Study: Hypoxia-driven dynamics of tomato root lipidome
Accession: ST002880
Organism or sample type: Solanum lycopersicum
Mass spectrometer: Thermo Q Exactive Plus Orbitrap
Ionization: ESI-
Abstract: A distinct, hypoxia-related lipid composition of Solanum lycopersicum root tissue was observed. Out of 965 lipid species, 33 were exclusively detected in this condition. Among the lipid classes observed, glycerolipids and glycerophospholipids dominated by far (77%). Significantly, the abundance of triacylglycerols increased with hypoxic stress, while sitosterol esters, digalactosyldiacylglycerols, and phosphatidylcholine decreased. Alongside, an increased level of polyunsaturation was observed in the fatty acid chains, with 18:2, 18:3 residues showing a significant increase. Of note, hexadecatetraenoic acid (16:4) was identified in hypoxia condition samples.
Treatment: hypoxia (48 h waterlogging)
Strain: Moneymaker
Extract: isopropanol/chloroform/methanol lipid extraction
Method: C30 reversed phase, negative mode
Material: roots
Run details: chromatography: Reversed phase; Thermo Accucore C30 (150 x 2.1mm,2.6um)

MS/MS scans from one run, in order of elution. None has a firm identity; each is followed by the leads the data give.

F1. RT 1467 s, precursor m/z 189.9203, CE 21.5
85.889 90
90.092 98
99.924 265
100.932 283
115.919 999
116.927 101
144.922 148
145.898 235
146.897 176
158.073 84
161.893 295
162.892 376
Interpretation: Likely inorganic or metal-containing ion.

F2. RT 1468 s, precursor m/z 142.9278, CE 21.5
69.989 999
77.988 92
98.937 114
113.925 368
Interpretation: Likely inorganic or metal-containing ion. This scan alone may not settle the call.

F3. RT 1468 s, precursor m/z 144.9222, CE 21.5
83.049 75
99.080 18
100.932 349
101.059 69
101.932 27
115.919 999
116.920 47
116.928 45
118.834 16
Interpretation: Likely inorganic or metal-containing ion.

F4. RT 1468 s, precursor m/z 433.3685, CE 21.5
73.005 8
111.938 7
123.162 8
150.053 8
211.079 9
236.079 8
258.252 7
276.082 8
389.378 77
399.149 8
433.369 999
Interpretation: Tentative composition C28H49O3-.
Annotated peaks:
  m/z 433.369 precursor
  m/z 389.378 C27H49O-

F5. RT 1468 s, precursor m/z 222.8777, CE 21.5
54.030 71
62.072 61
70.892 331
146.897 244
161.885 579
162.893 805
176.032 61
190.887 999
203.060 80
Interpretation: Likely inorganic or metal-containing ion.

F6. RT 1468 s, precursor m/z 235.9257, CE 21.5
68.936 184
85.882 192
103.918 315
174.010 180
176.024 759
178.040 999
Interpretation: Likely inorganic or metal-containing ion. This scan alone may not settle the call.

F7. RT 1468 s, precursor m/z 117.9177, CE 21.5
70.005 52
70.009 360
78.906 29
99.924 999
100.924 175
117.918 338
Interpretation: Likely inorganic or metal-containing ion. This scan alone may not settle the call. The spectrum may be mixed.

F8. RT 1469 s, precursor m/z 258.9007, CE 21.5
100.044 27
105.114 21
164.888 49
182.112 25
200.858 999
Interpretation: Likely inorganic or metal-containing ion.

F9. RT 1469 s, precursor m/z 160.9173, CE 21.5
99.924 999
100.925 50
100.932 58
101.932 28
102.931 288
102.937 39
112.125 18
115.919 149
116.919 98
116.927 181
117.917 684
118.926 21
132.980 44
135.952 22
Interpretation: Likely inorganic or metal-containing ion. The spectrum may be mixed.

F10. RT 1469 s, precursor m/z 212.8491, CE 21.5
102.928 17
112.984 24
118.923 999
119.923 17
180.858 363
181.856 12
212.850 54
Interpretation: Likely inorganic or metal-containing ion. The spectrum may be mixed.

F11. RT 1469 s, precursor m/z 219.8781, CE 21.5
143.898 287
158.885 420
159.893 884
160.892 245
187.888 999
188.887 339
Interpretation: Likely inorganic or metal-containing ion.

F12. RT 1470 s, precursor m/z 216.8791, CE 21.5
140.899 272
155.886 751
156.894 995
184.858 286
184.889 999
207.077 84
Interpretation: Likely inorganic or metal-containing ion.

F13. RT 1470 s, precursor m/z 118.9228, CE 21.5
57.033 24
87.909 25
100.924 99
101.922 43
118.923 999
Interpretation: Likely inorganic or metal-containing ion. The spectrum may be mixed.

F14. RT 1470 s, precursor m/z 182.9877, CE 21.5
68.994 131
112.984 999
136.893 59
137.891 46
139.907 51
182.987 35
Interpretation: Likely inorganic or metal-containing ion.

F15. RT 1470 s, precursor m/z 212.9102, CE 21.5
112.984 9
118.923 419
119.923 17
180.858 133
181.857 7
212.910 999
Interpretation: Likely inorganic or metal-containing ion.

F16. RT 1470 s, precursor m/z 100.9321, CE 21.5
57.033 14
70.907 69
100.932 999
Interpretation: Likely inorganic or metal-containing ion. This scan alone may not settle the call.

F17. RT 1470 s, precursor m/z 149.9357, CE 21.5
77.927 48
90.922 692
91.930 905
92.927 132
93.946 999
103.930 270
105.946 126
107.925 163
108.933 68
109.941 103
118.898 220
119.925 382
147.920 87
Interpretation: Likely inorganic or metal-containing ion.

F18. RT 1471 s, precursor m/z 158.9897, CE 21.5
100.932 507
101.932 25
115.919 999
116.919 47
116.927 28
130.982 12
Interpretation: Likely inorganic or metal-containing ion. The spectrum may be mixed.

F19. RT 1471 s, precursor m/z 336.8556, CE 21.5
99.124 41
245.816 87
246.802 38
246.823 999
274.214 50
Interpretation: Likely inorganic or metal-containing ion. This scan alone may not settle the call.

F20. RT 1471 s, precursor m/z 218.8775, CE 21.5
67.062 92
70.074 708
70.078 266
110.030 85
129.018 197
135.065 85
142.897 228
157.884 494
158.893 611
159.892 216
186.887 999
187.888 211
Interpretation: Likely inorganic or metal-containing ion.

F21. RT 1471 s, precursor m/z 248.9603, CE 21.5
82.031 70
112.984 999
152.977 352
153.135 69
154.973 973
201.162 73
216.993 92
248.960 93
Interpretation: Likely inorganic or metal-containing ion.

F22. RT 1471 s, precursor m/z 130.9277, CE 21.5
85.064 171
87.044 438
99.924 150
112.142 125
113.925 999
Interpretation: Likely inorganic or metal-containing ion. The spectrum may be mixed.
